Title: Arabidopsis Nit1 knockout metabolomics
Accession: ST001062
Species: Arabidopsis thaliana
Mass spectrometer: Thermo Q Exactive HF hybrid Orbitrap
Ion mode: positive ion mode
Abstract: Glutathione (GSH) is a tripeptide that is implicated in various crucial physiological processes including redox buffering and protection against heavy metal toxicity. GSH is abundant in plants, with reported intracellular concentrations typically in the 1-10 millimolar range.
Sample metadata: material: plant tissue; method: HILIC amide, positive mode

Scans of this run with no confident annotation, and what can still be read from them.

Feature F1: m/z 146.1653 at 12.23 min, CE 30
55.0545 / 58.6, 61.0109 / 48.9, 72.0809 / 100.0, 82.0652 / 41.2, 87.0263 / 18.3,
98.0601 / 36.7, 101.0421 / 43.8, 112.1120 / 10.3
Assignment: [M+H]+ of C7H19N3; best candidate, uncertain: spermidine, NCCCCNCCCN. The spectrum may be mixed.

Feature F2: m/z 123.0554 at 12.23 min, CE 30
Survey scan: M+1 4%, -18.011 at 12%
80.0496 / 10.9 (C5H6N+), 96.0446 / 3.5 (C5H6NO+), 106.0287 / 0.7 (C6H4NO+), 123.0554 / 100.0 (precursor)
Assignment: Likely Nicotinamide, NC(=O)c1cccnc1 (C6H6N2O, [M+H]+). Class: Pyridines and derivatives. Confidence 0.75.
Possible structures for C6H6N2O [M+H]+ (probability): Nicotinamide, NC(=O)c1cccnc1: 75%; something else: 25%

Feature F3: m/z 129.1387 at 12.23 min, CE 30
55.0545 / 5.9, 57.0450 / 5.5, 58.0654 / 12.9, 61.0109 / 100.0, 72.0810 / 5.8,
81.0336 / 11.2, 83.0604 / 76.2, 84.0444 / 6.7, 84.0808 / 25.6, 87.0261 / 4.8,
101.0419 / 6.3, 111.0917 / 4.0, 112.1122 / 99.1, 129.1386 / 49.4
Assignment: Ion formula C7H17N2+; adduct and structure open. A better scan would help confirm this. The spectrum may be mixed.

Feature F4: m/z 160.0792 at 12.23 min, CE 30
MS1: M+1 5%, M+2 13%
53.0389 / 11.4 (C4H5+), 61.0109 / 14.0 (C2H5S+), 65.0058 / 21.2 (CH5OS+), 67.0544 / 27.8 (C5H7+), 69.0700 / 35.0 (C5H9+),
70.0653 / 6.6 (C4H8N+), 72.0810 / 13.4 (C4H10N+), 79.0543 / 11.7 (C6H7+), 95.0492 / 51.6 (C6H7O+), 96.0808 / 100.0 (C6H10N+),
105.0448 / 19.9, 115.0577 / 18.5 (C6H11S+), 142.9961 / 35.4, 160.0791 / 77.1 (precursor)
Assignment: [M+H]+ of C7H13NOS; best candidate, uncertain: 6-methylsulfinylhexanenitrile, C[S+]([O-])CCCCCC#N. Confidence 0.51.
Possible structures for C7H13NOS [M+H]+ (probability): 6-methylsulfinylhexanenitrile, C[S+]([O-])CCCCCC#N: 51%; 6-(methylthio)hexanenitrile oxide, CSCCCCCC#[N+][O-]: 7%; something else: 42%

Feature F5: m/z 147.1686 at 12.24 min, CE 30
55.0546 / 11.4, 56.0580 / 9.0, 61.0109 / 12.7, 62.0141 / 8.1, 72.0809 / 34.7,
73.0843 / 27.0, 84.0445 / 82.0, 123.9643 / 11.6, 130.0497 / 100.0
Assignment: Ion formula C7H20N3+; adduct and structure open. What was isolated is the M+1 isotope of that ion. The spectrum may be mixed.

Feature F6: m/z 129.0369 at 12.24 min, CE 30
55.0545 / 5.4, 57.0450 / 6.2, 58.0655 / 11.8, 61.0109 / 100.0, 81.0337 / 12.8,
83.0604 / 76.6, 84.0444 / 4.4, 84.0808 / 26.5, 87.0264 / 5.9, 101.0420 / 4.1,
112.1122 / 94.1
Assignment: Fragments with one fitting formula: 83.0604 C4H7N2+, 81.0337 C5H5O+, 57.0450 C2H5N2+, 55.0545 C4H7+. The spectrum may be mixed.

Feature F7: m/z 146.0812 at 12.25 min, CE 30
55.0547 / 43.5 (C4H7+), 61.0109 / 40.1, 70.0651 / 8.5 (C4H8N+), 72.0809 / 100.0 (C4H10N+), 75.0263 / 11.9,
82.0652 / 36.2 (C5H8N+), 87.0263 / 12.9, 88.1135 / 5.9, 98.0599 / 29.0 (C5H8NO+), 101.0419 / 28.5,
112.1120 / 13.9
Assignment: Ion C6H12NO3+, likely [M+H]+ of C6H11NO3; structure open. Class: Carboxylic acids and derivatives. Confidence 0.87. The spectrum may be mixed.
Possible structures for C6H11NO3 [M+H]+ (probability): 2-formamido-3-methylbutanoic acid, CC(C)C(NC=O)C(=O)O: 7%; 3-amino-4-methyl-2-oxopentanoic acid, CC(C)C(N)C(=O)C(=O)O: 5%; N-Isobutyrylglycine, CC(C)C(=O)NCC(=O)O: 4%; something else: 84%

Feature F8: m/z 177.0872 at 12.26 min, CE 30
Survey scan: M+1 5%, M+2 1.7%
56.0499 / 7.4 (C3H6N+), 88.0396 / 7.7 (C3H6NO2+), 102.0551 / 34.2 (C4H8NO2+), 114.0551 / 6.1 (C5H8NO2+), 131.0816 / 42.5 (C5H11N2O2+),
132.0657 / 52.4 (C5H10NO3+), 134.0447 / 10.5 (C4H8NO4+), 159.0766 / 29.7 (C6H11N2O3+), 160.0606 / 100.0 (C6H10NO4+), 177.0872 / 81.3 (precursor)
Assignment: Likely 2-[2-aminoethyl(carboxymethyl)amino]acetic acid, NCCN(CC(=O)O)CC(=O)O (C6H12N2O4, [M+H]+). Class: Carboxylic acids and derivatives. Confidence 0.71.
Possible structures for C6H12N2O4 [M+H]+ (probability): 2-[2-aminoethyl(carboxymethyl)amino]acetic acid, NCCN(CC(=O)O)CC(=O)O: 71%; Ethylenediaminediacetic acid, O=C(O)CNCCNCC(=O)O: 4%; something else: 25%

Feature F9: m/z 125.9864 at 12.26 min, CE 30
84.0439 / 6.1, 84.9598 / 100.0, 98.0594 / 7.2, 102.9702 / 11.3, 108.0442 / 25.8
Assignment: Likely calcium adduct ion: CaC3H4NO2+. Confidence 0.65.

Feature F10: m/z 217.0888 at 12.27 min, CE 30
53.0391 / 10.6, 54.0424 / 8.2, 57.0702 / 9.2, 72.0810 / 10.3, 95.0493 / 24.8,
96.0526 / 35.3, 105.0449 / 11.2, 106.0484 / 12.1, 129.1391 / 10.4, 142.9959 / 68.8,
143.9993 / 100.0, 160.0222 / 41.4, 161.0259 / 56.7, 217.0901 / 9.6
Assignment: Likely magnesium adduct ion: MgC4H16N3O4Na+. Confidence 0.55.

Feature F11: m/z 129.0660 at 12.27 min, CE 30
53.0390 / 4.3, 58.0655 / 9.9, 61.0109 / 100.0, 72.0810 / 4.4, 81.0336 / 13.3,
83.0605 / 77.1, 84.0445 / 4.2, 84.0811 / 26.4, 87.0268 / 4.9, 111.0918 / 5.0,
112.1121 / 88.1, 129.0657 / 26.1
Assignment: Ion C5H9N2O2+, likely [M+H]+ of C5H8N2O2; structure open. Some main peaks are unassigned, so the spectrum may be mixed. The spectrum may be mixed.

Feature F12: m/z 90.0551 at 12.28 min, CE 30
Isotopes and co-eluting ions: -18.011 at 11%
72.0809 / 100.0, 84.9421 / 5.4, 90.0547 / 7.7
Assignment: Ion formula C3H8NO2+; adduct and structure open. A better scan would help confirm this. Some main peaks are unassigned, so the spectrum may be mixed.

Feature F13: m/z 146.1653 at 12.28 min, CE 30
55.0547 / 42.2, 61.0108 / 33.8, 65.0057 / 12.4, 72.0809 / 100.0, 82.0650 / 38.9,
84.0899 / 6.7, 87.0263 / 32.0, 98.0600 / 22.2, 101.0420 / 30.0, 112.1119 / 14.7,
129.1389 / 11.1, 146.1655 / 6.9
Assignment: [M+H]+ of C7H19N3; best candidate, uncertain: spermidine, NCCCCNCCCN. The spectrum may be mixed.

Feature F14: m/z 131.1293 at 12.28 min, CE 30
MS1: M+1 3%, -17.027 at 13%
60.0560 / 37.5, 72.0809 / 100.0 (C4H10N+), 84.0447 / 28.3, 85.0479 / 76.8, 114.1029 / 26.9 (C5H12N3+),
131.1287 / 13.6 (precursor)
Assignment: [M+H]+ of C5H14N4; best candidate, uncertain: Agmatine, N=C(N)NCCCCN. Class: Organonitrogen compounds. Confidence 0.69.
Possible structures for C5H14N4 [M+H]+ (probability): Agmatine, N=C(N)NCCCCN: 69%; something else: 31%

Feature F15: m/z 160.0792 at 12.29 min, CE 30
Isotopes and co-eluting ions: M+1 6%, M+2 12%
53.0390 / 11.3 (C4H5+), 61.0109 / 13.4 (C2H5S+), 65.0058 / 20.4 (CH5OS+), 67.0545 / 26.0 (C5H7+), 69.0700 / 32.2 (C5H9+),
72.0809 / 12.8 (C4H10N+), 79.0544 / 11.3 (C6H7+), 95.0493 / 54.6 (C6H7O+), 96.0809 / 100.0 (C6H10N+), 105.0449 / 18.3,
115.0578 / 16.1 (C6H11S+), 132.0658 / 7.4, 142.9962 / 30.3, 160.0790 / 76.2 (precursor)
Assignment: [M+H]+ of C7H13NOS; best candidate, uncertain: 6-methylsulfinylhexanenitrile, C[S+]([O-])CCCCCC#N. Confidence 0.51.
Possible structures for C7H13NOS [M+H]+ (probability): 6-methylsulfinylhexanenitrile, C[S+]([O-])CCCCCC#N: 51%; 6-(methylthio)hexanenitrile oxide, CSCCCCCC#[N+][O-]: 7%; something else: 42%

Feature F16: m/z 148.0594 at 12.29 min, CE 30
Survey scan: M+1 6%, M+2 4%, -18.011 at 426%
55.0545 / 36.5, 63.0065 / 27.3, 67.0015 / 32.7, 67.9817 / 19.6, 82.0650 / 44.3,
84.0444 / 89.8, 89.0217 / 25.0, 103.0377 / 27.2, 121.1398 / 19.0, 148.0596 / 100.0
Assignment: Losses from the precursor: CH3NO to 103.0377, CH2O2 + H2O to 84.0444. Fragments with one fitting formula: 84.0444 C4H6NO+, 82.0650 C5H8N+. Often a marker: 84.0444 (glutamate or glutamine fragment); isomers are possible.

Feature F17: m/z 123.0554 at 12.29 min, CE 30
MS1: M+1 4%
55.9759 / 0.5, 58.8965 / 0.5, 80.0496 / 11.9 (C5H6N+), 95.8819 / 0.5, 96.0443 / 3.2 (C5H6NO+),
106.0289 / 0.8 (C6H4NO+), 123.0554 / 100.0 (precursor)
Assignment: Likely Nicotinamide, NC(=O)c1cccnc1 (C6H6N2O, [M+H]+). Class: Pyridines and derivatives. Confidence 0.74.
Possible structures for C6H6N2O [M+H]+ (probability): Nicotinamide, NC(=O)c1cccnc1: 74%; something else: 26%

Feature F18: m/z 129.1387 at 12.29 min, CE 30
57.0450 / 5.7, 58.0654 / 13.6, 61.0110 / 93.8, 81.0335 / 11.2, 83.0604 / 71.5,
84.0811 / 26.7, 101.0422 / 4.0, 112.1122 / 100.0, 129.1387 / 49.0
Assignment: Ion formula C7H17N2+; adduct and structure open. A better scan would help confirm this. The spectrum may be mixed.

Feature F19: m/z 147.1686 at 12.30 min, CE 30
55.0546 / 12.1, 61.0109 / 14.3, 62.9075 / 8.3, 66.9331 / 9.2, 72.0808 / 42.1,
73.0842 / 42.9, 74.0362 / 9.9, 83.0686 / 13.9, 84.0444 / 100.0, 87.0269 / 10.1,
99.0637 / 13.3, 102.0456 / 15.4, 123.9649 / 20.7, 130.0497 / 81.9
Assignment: Ion formula C7H20N3+; adduct and structure open. What was isolated is the M+1 isotope of that ion. The spectrum may be mixed.

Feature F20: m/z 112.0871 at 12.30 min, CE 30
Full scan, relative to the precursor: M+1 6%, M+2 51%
68.0498 / 2.6 (C4H6N+), 70.0654 / 39.9 (C4H8N+), 84.0810 / 24.8, 85.0761 / 3.0 (C4H9N2+), 95.0605 / 28.6 (C5H7N2+),
95.1057 / 2.7, 96.0445 / 28.5, 103.0866 / 2.2, 112.0871 / 100.0 (precursor)
Assignment: Ion C5H10N3+, likely [M+H]+ of C5H9N3; structure open. Confidence 0.71.
Possible structures for C5H9N3 [M+H]+ (probability): 2,5-dihydropyrrole-1-carboximidamide, N=C(N)N1CC=CC1: 29%; 5-imino-3,4-dihydro-2H-pyridin-6-amine, N=C1CCCN=C1N: 6%; something else: 65%

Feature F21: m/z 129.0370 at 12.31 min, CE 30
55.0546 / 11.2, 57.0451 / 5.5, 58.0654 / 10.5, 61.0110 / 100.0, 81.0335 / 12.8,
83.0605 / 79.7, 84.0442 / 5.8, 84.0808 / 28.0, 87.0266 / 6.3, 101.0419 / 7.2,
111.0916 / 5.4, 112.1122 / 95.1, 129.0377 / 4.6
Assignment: Fragments with one fitting formula: 83.0605 C4H7N2+, 81.0335 C5H5O+, 57.0451 C2H5N2+, 55.0546 C4H7+. The spectrum may be mixed.

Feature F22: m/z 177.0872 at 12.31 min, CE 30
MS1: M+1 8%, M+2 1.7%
56.0498 / 6.4 (C3H6N+), 88.0395 / 7.4 (C3H6NO2+), 102.0551 / 31.1 (C4H8NO2+), 114.0551 / 5.9 (C5H8NO2+), 131.0816 / 42.8 (C5H11N2O2+),
132.0657 / 45.5 (C5H10NO3+), 134.0450 / 11.8 (C4H8NO4+), 159.0767 / 26.3 (C6H11N2O3+), 160.0606 / 100.0 (C6H10NO4+), 177.0871 / 75.0 (precursor)
Assignment: Likely 2-[2-aminoethyl(carboxymethyl)amino]acetic acid, NCCN(CC(=O)O)CC(=O)O (C6H12N2O4, [M+H]+). Class: Carboxylic acids and derivatives. Confidence 0.71.
Possible structures for C6H12N2O4 [M+H]+ (probability): 2-[2-aminoethyl(carboxymethyl)amino]acetic acid, NCCN(CC(=O)O)CC(=O)O: 71%; Ethylenediaminediacetic acid, O=C(O)CNCCNCC(=O)O: 4%; something else: 25%

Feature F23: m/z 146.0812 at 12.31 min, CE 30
55.0546 / 71.9 (C4H7+), 61.0109 / 42.6, 65.0058 / 10.7, 72.0809 / 100.0 (C4H10N+), 75.0262 / 9.1,
82.0653 / 43.2 (C5H8N+), 87.0262 / 36.1, 98.0601 / 40.3 (C5H8NO+), 101.0421 / 54.1, 112.1121 / 29.2,
129.0370 / 8.1, 129.1389 / 10.9
Assignment: [M+H]+ of C6H11NO3; a weak lead is N-Isobutyrylglycine, CC(C)C(=O)NCC(=O)O or something close to it. Confidence 0.63. The spectrum may be mixed.
Possible structures for C6H11NO3 [M+H]+ (probability): N-Isobutyrylglycine, CC(C)C(=O)NCC(=O)O: 26%; O=C(O)C1CCC(O)CN1: 4%; something else: 70%

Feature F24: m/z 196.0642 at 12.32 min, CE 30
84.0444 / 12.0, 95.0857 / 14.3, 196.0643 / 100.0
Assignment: Best ion formula, uncertain: C6H14NO4S+. A better scan would help confirm this. The spectrum may be mixed.

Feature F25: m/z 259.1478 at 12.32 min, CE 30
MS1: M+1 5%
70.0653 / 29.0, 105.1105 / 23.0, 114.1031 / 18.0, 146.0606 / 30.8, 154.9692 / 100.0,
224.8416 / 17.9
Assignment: Fragments with one fitting formula: 70.0653 C4H8N+. Often a marker: 70.0653 (proline immonium); isomers are possible.

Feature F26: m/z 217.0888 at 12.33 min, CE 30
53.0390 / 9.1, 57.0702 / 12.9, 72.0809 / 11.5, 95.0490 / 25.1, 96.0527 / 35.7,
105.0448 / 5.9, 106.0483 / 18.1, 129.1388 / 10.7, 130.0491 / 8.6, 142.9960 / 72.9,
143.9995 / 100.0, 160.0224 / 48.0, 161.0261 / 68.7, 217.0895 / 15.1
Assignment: Likely magnesium adduct ion: MgC4H16N3O4Na+. Confidence 0.55.

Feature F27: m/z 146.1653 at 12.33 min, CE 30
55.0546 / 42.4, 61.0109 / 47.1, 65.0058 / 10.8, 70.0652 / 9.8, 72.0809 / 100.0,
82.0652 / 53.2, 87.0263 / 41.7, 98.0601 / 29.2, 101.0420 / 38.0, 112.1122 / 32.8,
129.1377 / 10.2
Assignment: [M+H]+ of C7H19N3; best candidate, uncertain: spermidine, NCCCCNCCCN. Some main peaks are unassigned, so the spectrum may be mixed. The spectrum may be mixed.

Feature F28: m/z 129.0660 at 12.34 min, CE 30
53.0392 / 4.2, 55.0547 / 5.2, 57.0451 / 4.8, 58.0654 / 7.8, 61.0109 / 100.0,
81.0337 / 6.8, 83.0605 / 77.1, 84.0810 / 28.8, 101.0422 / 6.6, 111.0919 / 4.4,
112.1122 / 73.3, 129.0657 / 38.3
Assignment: Ion C5H9N2O2+, likely [M+H]+ of C5H8N2O2; structure open. Some main peaks are unassigned, so the spectrum may be mixed. The spectrum may be mixed.

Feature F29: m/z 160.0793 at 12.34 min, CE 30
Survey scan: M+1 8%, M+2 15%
53.0390 / 16.2 (C4H5+), 61.0110 / 14.2 (C2H5S+), 65.0059 / 21.0 (CH5OS+), 67.0545 / 30.6 (C5H7+), 69.0701 / 34.9 (C5H9+),
72.0809 / 12.4 (C4H10N+), 79.0544 / 11.0 (C6H7+), 95.0493 / 64.5 (C6H7O+), 96.0809 / 100.0 (C6H10N+), 105.0449 / 25.5,
115.0577 / 18.3 (C6H11S+), 132.0657 / 10.8, 142.9961 / 41.8, 160.0791 / 75.1 (precursor)
Assignment: [M+H]+ of C7H13NOS; best candidate, uncertain: 6-methylsulfinylhexanenitrile, C[S+]([O-])CCCCCC#N. Confidence 0.51.
Possible structures for C7H13NOS [M+H]+ (probability): 6-methylsulfinylhexanenitrile, C[S+]([O-])CCCCCC#N: 51%; 6-(methylthio)hexanenitrile oxide, CSCCCCCC#[N+][O-]: 7%; something else: 42%
